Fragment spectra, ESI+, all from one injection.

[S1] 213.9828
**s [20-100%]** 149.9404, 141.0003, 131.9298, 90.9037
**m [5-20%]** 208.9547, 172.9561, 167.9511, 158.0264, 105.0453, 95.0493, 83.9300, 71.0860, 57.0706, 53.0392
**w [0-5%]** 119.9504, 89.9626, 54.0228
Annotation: Reads as inorganic or metal-containing ion. A better scan would help confirm this. Elutes at 512 s.

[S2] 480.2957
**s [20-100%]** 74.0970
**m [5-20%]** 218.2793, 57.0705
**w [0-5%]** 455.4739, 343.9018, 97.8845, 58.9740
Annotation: Tentative composition C26H42NO7+. A better scan would help confirm this. Elutes at 512 s.
Fragment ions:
- 74.0970 C4H12N+
- 57.0705 C4H9+

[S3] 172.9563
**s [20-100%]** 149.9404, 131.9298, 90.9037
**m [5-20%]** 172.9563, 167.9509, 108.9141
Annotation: Reads as inorganic or metal-containing ion. Elutes at 512 s.

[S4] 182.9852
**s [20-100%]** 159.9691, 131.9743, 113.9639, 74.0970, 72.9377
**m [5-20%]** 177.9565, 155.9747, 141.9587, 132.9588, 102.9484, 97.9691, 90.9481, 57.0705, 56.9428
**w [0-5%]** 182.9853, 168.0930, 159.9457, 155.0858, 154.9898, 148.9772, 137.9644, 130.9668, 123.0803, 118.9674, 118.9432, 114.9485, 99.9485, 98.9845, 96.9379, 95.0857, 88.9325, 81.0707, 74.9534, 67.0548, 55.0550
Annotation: Reads as inorganic or metal-containing ion. Elutes at 513 s.

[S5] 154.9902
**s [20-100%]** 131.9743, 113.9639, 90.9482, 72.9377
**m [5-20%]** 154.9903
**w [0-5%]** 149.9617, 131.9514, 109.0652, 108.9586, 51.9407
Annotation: Reads as inorganic or metal-containing ion. Elutes at 514 s.

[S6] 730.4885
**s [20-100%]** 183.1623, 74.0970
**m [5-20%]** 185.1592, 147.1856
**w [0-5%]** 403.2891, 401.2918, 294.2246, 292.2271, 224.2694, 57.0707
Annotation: Candidate ion formulas, none certain: C42H68NO9+ 0.58. If right, neutral C42H67NO9, [M+H]+. Under C42H68NO9+: peaks explained: 292.2271 C18H30NO2+, 74.0970 C4H12N+. Elutes at 515 s.

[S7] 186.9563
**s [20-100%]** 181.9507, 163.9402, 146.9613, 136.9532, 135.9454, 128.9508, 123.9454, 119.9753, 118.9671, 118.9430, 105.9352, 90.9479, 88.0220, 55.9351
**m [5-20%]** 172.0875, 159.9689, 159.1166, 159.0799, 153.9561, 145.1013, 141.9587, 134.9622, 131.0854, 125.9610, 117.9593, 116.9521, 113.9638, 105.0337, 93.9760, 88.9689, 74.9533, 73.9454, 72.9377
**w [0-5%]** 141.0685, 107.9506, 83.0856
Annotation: Reads as inorganic or metal-containing ion. Elutes at 516 s.

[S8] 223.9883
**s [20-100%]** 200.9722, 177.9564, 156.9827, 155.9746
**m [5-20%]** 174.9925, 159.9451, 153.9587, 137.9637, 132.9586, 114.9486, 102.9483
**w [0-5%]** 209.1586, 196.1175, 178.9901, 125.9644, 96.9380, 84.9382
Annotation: Reads as inorganic or metal-containing ion. Elutes at 516 s.

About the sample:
Source given for the study: environmental samples
MS platform: Q Exactive
This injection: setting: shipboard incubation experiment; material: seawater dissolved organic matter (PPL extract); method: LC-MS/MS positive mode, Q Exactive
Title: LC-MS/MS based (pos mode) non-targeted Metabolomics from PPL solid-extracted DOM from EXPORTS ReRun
